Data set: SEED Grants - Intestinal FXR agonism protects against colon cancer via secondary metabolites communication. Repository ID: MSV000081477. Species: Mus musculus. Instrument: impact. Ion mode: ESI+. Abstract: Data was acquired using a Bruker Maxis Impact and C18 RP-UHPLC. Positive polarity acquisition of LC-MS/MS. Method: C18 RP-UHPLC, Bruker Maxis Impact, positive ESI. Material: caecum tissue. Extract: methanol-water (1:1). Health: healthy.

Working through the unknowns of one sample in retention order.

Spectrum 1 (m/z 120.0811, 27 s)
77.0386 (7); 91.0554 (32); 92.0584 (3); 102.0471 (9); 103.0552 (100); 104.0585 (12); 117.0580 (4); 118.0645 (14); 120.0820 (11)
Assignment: Ion formula C8H10N+; adduct and structure open. This scan alone may not settle the call.
Peak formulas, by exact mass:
m/z 120.0820 C8H10N+ precursor
m/z 103.0552 C8H7+ (loss of NH3)
m/z 77.0386 C6H5+ (loss of C2H5N)

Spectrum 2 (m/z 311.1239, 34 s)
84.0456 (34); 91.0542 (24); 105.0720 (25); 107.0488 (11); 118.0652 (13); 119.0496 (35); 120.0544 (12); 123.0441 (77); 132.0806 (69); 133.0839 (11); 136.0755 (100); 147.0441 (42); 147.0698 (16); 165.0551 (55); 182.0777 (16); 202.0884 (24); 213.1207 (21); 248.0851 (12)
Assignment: Likely Glutamyltyrosine, NC(CCC(=O)NC(Cc1ccc(O)cc1)C(=O)O)C(=O)O or a close isomer (C14H18N2O6, [M+H]+). Likely class: Carboxylic acids and derivatives.
Peak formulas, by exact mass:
m/z 165.0551 C9H9O3+
m/z 147.0441 C9H7O2+
m/z 136.0755 C8H10NO+
m/z 132.0806 C9H10N+
m/z 123.0441 C7H7O2+
m/z 119.0496 C8H7O+
m/z 118.0652 C8H8N+
m/z 107.0488 C7H7O+
m/z 91.0542 C7H7+
Possible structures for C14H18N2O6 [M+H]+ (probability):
Glutamyltyrosine, NC(CCC(=O)NC(Cc1ccc(O)cc1)C(=O)O)C(=O)O (0.47)
alpha-Glutamyl-Tyrosine, NC(CCC(=O)O)C(=O)NC(Cc1ccc(O)cc1)C(=O)O (0.09)
tyrosylglutamic acid, NC(Cc1ccc(O)cc1)C(=O)NC(CCC(=O)O)C(=O)O (0.04)
none of these (0.40)

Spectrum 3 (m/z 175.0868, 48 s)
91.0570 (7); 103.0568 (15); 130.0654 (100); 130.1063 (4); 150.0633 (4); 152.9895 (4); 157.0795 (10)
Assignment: C10H11N2O+; most likely C10H10N2O as [M+H]+. No structure assigned. Likely class: Indoles and derivatives. This scan alone may not settle the call.
Peak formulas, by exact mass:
m/z 130.0654 C9H8N+ (loss of CH3NO)
Possible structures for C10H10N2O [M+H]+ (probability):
indole-3-acetamide, NC(=O)Cc1c[nH]c2ccccc12 (0.29)
N-(1H-indol-3-ylmethyl)formamide, O=CNCc1c[nH]c2ccccc12 (0.06)
none of these (0.65)

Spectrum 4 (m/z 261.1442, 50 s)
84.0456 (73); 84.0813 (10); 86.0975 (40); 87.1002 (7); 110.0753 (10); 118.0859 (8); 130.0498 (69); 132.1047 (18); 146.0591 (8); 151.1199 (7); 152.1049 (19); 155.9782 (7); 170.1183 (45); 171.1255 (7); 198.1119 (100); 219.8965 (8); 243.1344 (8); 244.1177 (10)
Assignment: C11H21N2O5+; most likely C11H20N2O5 as [M+H]+. No structure assigned. Likely class: Carboxylic acids and derivatives. This scan alone may not settle the call.
Peak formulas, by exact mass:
m/z 244.1177 C11H18NO5+ (loss of NH3)
m/z 243.1344 C11H19N2O4+ (loss of H2O)
m/z 198.1119 C10H16NO3+ (loss of CH5NO2)
m/z 170.1183 C9H16NO2+ (loss of C2H5NO3)
m/z 130.0498 C5H8NO3+
m/z 118.0859 C5H12NO2+
m/z 84.0813 C5H10N+
Possible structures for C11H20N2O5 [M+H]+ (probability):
gamma-Glutamylleucine, CC(C)CC(NC(=O)CCC(N)C(=O)O)C(=O)O (0.16)
gamma-Glu-Ile, CCC(C)C(NC(=O)CCC(N)C(=O)O)C(=O)O (0.16)
CC(C)CC(NC(CCC(N)=O)C(=O)O)C(=O)O (0.04)
none of these (0.64)

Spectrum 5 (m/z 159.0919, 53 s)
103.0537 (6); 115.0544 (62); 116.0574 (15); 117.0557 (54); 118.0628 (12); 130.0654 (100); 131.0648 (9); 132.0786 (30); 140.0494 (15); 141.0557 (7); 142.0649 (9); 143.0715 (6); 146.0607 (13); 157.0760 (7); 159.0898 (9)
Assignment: C10H11N2+; most likely C10H10N2 as [M+H]+. No structure assigned. This scan alone may not settle the call.
Peak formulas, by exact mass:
m/z 159.0898 C10H11N2+ precursor
m/z 142.0649 C10H8N+ (loss of NH3)
m/z 130.0654 C9H8N+ (loss of CH3N)
m/z 115.0544 C9H7+ (loss of CH4N2)
m/z 103.0537 C8H7+ (loss of C2H4N2)
Possible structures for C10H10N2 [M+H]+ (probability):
1,2,3,4-tetrahydropyrrolo[2,3-b]indole, c1ccc2c3c([nH]c2c1)NCC3 (0.35)
3-(aziridin-2-yl)-1H-indole, c1ccc2c(C3CN3)c[nH]c2c1 (0.13)
2-(1H-indol-3-yl)ethanimine, N=CCc1c[nH]c2ccccc12 (0.07)
none of these (0.45)

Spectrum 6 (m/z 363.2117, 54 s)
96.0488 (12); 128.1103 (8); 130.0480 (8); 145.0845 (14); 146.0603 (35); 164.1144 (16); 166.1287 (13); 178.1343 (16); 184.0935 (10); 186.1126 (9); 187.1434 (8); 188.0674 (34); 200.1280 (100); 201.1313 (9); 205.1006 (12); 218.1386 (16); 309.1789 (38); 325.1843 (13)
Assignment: Tentative composition C16H31N2O7+. This scan alone may not settle the call.
Peak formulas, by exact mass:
m/z 218.1386 C10H20NO4+
m/z 200.1280 C10H18NO3+
m/z 187.1434 C9H19N2O2+
m/z 186.1126 C9H16NO3+
m/z 178.1343 C12H18O+•
m/z 146.0603 C9H8NO+
Possible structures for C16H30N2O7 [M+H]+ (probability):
CC(C)C(NC(=O)C(NCC1(O)OCCC(O)C1O)C(C)C)C(=O)O (in silico) (0.11)
none of these (0.89)

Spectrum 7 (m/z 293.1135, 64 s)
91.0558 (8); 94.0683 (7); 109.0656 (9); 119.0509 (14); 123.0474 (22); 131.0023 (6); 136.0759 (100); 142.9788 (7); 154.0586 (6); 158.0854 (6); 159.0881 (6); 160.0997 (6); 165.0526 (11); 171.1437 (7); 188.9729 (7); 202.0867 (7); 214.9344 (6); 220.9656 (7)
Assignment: Ion formula C14H17N2O5+; adduct and structure open. Likely class: Carboxylic acids and derivatives.
Peak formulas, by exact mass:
m/z 202.0867 C12H12NO2+ (loss of C2H5NO3)
m/z 136.0759 C8H10NO+
m/z 109.0656 C7H9O+
Possible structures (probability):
Glutamyltyrosine, NC(CCC(=O)NC(Cc1ccc(O)cc1)C(=O)O)C(=O)O as [M+H-H2O]+ (0.30)
alpha-Glutamyl-Tyrosine, NC(CCC(=O)O)C(=O)NC(Cc1ccc(O)cc1)C(=O)O as [M+H-H2O]+ (0.06)
C=C(NC(C)=O)C(=O)NC(Cc1ccc(O)cc1)C(=O)O as [M+H]+ (in silico) (0.03)
none of these (0.61)

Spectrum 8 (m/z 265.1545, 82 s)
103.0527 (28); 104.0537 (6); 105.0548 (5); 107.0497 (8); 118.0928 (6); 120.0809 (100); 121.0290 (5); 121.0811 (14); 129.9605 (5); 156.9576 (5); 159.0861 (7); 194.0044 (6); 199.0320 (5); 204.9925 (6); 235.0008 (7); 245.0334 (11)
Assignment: C14H21N2O3+; most likely C14H20N2O3 as [M+H]+. No structure assigned. This scan alone may not settle the call.
Peak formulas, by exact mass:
m/z 121.0290 C7H5O2+
m/z 120.0809 C8H10N+
m/z 107.0497 C7H7O+

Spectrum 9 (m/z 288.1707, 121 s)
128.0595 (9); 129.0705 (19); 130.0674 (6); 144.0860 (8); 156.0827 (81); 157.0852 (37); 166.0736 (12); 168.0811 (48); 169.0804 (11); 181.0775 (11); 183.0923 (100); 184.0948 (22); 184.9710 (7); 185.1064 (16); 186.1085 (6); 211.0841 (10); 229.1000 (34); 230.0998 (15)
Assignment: C16H22N3O2+; most likely C16H21N3O2 as [M+H]+. No structure assigned. This scan alone may not settle the call.
Peak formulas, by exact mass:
m/z 185.1064 C12H13N2+
m/z 183.0923 C12H11N2+
m/z 168.0811 C12H10N+
m/z 166.0736 C8H10N2O2+•
m/z 129.0705 C10H9+

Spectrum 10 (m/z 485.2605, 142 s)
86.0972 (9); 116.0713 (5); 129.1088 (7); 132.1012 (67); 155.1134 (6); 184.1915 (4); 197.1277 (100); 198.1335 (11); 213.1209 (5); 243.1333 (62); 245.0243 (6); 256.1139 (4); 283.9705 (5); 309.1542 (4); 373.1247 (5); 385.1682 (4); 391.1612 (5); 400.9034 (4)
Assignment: Tentative composition C22H37N4O8+.
Peak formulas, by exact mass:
m/z 309.1542 C13H25O8+
m/z 256.1139 C7H18N3O7+
m/z 243.1333 C11H19N2O4+
m/z 197.1277 C10H17N2O2+
m/z 132.1012 C6H14NO2+
m/z 116.0713 C5H10NO2+
m/z 86.0972 C5H12N+

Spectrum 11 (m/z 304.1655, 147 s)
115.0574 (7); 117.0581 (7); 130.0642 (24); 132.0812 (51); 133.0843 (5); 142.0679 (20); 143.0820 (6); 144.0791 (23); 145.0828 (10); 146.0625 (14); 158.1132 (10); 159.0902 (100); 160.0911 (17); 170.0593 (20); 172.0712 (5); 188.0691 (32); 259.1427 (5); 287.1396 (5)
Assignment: Tentative composition C16H22N3O3+. This scan alone may not settle the call.

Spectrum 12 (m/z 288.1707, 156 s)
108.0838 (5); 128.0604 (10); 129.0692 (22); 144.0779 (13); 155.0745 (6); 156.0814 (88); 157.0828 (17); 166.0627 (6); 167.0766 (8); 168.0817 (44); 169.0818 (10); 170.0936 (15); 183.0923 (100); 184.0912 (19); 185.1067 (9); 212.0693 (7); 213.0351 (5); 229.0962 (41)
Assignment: C16H22N3O2+; most likely C16H21N3O2 as [M+H]+. No structure assigned. This scan alone may not settle the call.
Peak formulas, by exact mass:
m/z 185.1067 C12H13N2+
m/z 183.0923 C12H11N2+
m/z 168.0817 C12H10N+
m/z 156.0814 C11H10N+
m/z 129.0692 C10H9+

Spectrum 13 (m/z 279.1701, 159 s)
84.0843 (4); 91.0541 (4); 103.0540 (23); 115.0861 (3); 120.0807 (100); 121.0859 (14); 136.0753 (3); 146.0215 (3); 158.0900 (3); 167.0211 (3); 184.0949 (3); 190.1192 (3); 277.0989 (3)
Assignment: Tentatively 2-[[(2S)-2-amino-3-phenylpropanoyl]amino]hexanoic acid, CCCCC(NC(=O)C(N)Cc1ccccc1)C(=O)O or a related isomer (C15H22N2O3, [M+H]+). Likely class: Carboxylic acids and derivatives.
Peak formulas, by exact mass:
m/z 120.0807 C8H10N+
m/z 103.0540 C8H7+

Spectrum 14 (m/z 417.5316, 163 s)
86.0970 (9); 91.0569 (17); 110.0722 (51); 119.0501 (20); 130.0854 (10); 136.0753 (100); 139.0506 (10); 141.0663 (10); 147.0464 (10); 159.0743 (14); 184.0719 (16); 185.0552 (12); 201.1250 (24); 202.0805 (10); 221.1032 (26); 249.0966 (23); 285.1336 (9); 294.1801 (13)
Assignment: By mass alone: 141.0663 C6H9N2O2+, 139.0506 C6H7N2O2+, 86.0970 C5H12N+.

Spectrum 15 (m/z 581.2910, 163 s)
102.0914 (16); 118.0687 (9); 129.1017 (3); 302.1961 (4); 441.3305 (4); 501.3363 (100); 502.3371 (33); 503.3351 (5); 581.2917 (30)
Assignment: Losses from the precursor: SO3 to 501.3363. By mass alone: 102.0914 C5H12NO+.

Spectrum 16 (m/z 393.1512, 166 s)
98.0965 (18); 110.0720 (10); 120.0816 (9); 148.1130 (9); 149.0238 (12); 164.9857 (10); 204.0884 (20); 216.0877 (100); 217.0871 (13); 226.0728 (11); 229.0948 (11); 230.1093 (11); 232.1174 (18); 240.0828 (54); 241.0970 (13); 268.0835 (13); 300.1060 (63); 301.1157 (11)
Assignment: [M+H]+ of C16H20N6O6; best candidate, uncertain: COC(=O)NC(C(=O)OC)C(O)Cc1c(C)nc2n(C)c3nc[nH]c3c(=O)n12. This scan alone may not settle the call.
Peak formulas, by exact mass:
m/z 300.1060 C11H16N4O6+•
m/z 268.0835 C13H10N5O2+
m/z 241.0970 C14H13N2O2+
m/z 232.1174 C10H18NO5+
m/z 229.0948 C10H15NO5+•
m/z 226.0728 C11H8N5O+
m/z 216.0877 C10H10N5O+
m/z 204.0884 C9H10N5O+
m/z 149.0238 C8H5O3+
m/z 148.1130 C10H14N+
m/z 120.0816 C8H10N+
m/z 110.0720 C5H8N3+
m/z 98.0965 C6H12N+
Possible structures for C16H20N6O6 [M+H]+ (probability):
COC(=O)NC(C(=O)OC)C(O)Cc1c(C)nc2n(C)c3nc[nH]c3c(=O)n12 (0.52)
none of these (0.48)

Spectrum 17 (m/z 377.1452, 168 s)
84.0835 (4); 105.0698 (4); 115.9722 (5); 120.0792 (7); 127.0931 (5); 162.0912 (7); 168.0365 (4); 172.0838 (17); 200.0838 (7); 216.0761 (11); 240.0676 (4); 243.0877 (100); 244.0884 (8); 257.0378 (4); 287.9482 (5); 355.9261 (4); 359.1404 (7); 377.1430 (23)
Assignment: [M+H]+ of C17H20N4O6; best candidate, uncertain: Riboflavin, Cc1cc2nc3c(=O)[nH]c(=O)nc-3n(CC(O)C(O)C(O)CO)c2cc1C. Likely class: Pteridines and derivatives.
Peak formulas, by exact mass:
m/z 377.1430 C17H21N4O6+ precursor
m/z 243.0877 C12H11N4O2+
m/z 216.0761 C11H10N3O2+
m/z 162.0912 C10H12NO+
m/z 105.0698 C8H9+
Possible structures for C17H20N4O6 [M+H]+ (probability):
Riboflavin, Cc1cc2nc3c(=O)[nH]c(=O)nc-3n(CC(O)C(O)C(O)CO)c2cc1C (0.58)
Cc1ccc2c(nc3c(=O)[nH]c(=O)nc-3n2CC(O)C(O)C(O)CO)c1C (0.07)
none of these (0.35)

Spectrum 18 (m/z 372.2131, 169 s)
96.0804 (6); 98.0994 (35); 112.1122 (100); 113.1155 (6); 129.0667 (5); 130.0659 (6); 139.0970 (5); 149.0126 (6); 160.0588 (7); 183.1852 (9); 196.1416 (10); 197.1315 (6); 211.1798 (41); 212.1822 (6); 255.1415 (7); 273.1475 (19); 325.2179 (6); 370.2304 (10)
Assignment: By mass alone: 130.0659 C9H8N+, 112.1122 C7H14N+, 96.0804 C6H10N+.

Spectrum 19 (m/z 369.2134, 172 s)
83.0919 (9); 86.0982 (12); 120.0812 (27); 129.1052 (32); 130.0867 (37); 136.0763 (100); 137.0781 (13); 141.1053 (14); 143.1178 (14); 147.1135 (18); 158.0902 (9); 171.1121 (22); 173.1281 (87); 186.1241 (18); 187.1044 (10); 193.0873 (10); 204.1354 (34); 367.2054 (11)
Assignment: Tentative composition C17H29N4O5+.
Peak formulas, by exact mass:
m/z 186.1241 C8H16N3O2+
m/z 173.1281 C8H17N2O2+
m/z 171.1121 C8H15N2O2+
m/z 147.1135 C6H15N2O2+
m/z 143.1178 C7H15N2O+
m/z 136.0763 C8H10NO+
m/z 130.0867 C6H12NO2+
m/z 120.0812 C8H10N+

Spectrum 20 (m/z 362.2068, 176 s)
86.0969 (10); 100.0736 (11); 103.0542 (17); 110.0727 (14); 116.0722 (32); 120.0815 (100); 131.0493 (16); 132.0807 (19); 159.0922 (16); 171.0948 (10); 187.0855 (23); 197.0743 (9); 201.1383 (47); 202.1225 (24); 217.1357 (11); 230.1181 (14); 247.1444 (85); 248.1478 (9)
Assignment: Tentatively Val-Phe-Pro, CC(C)C(N)C(=O)NC(Cc1ccccc1)C(=O)N1CCCC1C(=O)O or a related isomer (C19H27N3O4, [M+H]+). Likely class: Carboxylic acids and derivatives.
Peak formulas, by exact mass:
m/z 247.1444 C14H19N2O2+
m/z 230.1181 C14H16NO2+
m/z 202.1225 C13H16NO+
m/z 201.1383 C13H17N2+
m/z 159.0922 C10H11N2+
m/z 132.0807 C9H10N+
m/z 131.0493 C9H7O+
m/z 120.0815 C8H10N+
m/z 103.0542 C8H7+
m/z 86.0969 C5H12N+
Possible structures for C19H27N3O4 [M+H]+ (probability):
Val-Phe-Pro, CC(C)C(N)C(=O)NC(Cc1ccccc1)C(=O)N1CCCC1C(=O)O (0.07)
Phe-Val-Pro, CC(C)C(NC(=O)C(N)Cc1ccccc1)C(=O)N1CCCC1C(=O)O (0.05)
none of these (0.88)

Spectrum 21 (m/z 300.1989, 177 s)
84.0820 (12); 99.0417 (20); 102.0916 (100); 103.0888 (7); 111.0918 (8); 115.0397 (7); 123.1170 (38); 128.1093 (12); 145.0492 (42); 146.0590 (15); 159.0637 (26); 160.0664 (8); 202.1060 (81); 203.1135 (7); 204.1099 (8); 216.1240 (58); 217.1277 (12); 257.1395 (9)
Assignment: Likely magnesium adduct ion: MgC12H31NO4Na+.

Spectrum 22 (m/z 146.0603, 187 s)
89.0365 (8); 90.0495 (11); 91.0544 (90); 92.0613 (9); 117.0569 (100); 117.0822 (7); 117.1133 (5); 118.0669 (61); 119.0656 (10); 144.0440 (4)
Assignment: Ion formula C9H8NO+; adduct and structure open. Likely class: Indoles and derivatives. This scan alone may not settle the call.
Peak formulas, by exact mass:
m/z 117.0569 C8H7N+•
m/z 91.0544 C7H7+ (loss of C2HNO)

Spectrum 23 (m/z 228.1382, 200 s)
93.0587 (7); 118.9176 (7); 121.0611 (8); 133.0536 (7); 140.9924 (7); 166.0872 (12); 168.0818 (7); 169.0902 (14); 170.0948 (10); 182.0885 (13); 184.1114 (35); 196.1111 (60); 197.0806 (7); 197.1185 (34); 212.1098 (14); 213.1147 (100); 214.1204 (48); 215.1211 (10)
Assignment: Tentative composition C15H18NO+. This spectrum alone may not be enough to confirm it.

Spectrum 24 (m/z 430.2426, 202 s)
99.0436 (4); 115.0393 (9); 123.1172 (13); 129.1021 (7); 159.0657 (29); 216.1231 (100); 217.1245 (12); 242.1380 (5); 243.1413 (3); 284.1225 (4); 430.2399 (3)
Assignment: [M+H]+ of C21H35NO8, probably COC(=O)CCC(=O)OCCN1C(C)(C)CC(OC(=O)CCC(=O)OC)CC1(C)C. Likely class: Carboxylic acids and derivatives.
Peak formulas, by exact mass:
m/z 430.2399 C21H36NO8+ precursor
m/z 242.1380 C12H20NO4+
m/z 216.1231 C10H18NO4+
m/z 159.0657 C7H11O4+ (piece *CCOC(=O)CCC(=O)OC)
m/z 123.1172 C9H15+
m/z 115.0393 C5H7O3+ (piece *C(=O)CCC(=O)OC)
m/z 99.0436 C5H7O2+
Possible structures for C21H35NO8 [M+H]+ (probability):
COC(=O)CCC(=O)OCCN1C(C)(C)CC(OC(=O)CCC(=O)OC)CC1(C)C (0.77)
none of these (0.23)

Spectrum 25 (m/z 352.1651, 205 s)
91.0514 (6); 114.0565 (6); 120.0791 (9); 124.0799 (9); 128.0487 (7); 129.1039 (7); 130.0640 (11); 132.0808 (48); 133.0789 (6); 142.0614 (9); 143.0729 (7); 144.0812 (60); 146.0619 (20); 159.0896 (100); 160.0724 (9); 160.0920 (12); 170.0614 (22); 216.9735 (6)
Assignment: Likely Trp-Phe, NC(Cc1c[nH]c2ccccc12)C(=O)NC(Cc1ccccc1)C(=O)O or a close isomer (C20H21N3O3, [M+H]+).
Peak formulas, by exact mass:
m/z 160.0724 C5H10N3O3+
m/z 144.0812 C10H10N+
m/z 142.0614 C5H8N3O2+
m/z 132.0808 C9H10N+
m/z 128.0487 C9H6N+
Possible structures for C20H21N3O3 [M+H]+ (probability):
Trp-Phe, NC(Cc1c[nH]c2ccccc12)C(=O)NC(Cc1ccccc1)C(=O)O (0.24)
none of these (0.76)
